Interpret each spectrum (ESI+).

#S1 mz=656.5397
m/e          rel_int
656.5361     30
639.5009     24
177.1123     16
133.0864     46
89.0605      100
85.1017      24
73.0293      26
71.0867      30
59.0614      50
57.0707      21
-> By mass alone: 89.0605 C4H9O2+, 85.1017 C6H13+, 73.0293 C3H5O2+, 71.0867 C5H11+, 59.0614 C2H7N2+, 57.0707 C4H9+. Often a marker: 89.0605 (polyethylene glycol unit); isomers are possible. No confident formula. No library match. RT = 5.9 min

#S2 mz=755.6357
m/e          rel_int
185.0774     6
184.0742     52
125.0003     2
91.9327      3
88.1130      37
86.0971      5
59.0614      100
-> By mass alone: 88.1130 C5H14N+, 59.0614 C2H7N2+. No confident formula. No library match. RT = 5.9 min

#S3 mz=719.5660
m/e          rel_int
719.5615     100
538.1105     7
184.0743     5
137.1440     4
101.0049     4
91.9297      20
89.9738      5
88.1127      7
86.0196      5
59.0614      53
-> By mass alone: 88.1127 C5H14N+, 59.0614 C2H7N2+. No confident formula. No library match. RT = 5.9 min

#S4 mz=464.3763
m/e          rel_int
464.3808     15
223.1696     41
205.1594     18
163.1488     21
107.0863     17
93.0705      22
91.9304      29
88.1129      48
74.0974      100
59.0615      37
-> By mass alone: 163.1488 C12H19+, 107.0863 C8H11+, 93.0705 C7H9+, 88.1129 C5H14N+, 74.0974 C4H12N+, 59.0615 C2H7N2+. Ranked ion formulas (unconfirmed): C28H50NO4+ (score 0.34, explains 82%). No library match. RT = 6.0 min

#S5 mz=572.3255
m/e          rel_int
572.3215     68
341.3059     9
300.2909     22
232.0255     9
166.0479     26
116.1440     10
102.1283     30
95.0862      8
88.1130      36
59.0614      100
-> By mass alone: 116.1440 C7H18N+, 102.1283 C6H16N+, 95.0862 C7H11+, 88.1130 C5H14N+, 59.0614 C2H7N2+. No confident formula. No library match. RT = 6.0 min

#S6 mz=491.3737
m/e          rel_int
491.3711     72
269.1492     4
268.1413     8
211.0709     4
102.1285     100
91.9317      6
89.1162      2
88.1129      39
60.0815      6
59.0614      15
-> Tentative composition C28H52NaO5+. This ion alone may not settle the call. Some main peaks are unassigned, so the spectrum may be mixed. RT = 6.0 min

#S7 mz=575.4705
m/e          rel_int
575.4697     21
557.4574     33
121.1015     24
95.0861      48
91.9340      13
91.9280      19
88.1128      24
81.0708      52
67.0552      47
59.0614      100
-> Tentative composition C36H63O5+. The call may need more than this one scan. RT = 6.0 min.
Annotated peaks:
- 67.0552 C5H7+
- 81.0708 C6H9+
- 95.0861 C7H11+
- 121.1015 C9H13+
- 557.4574 C36H61O4+ (H2O lost)
- 575.4697 precursor

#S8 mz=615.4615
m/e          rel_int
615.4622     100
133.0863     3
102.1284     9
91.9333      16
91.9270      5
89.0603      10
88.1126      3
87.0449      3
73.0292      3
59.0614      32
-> Tentative composition C36H64NaO6+. This ion alone may not settle the call. RT = 6.0 min

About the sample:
Organism: Homo sapiens
Mass spectrometer: Q-Exactive
Study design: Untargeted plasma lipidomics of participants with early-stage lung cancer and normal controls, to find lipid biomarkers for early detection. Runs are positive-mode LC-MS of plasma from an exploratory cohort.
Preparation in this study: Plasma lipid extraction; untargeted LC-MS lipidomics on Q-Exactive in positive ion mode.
Method: positive mode LC-MS, Q-Exactive
Material: plasma
Clinical group: normal control
Dataset: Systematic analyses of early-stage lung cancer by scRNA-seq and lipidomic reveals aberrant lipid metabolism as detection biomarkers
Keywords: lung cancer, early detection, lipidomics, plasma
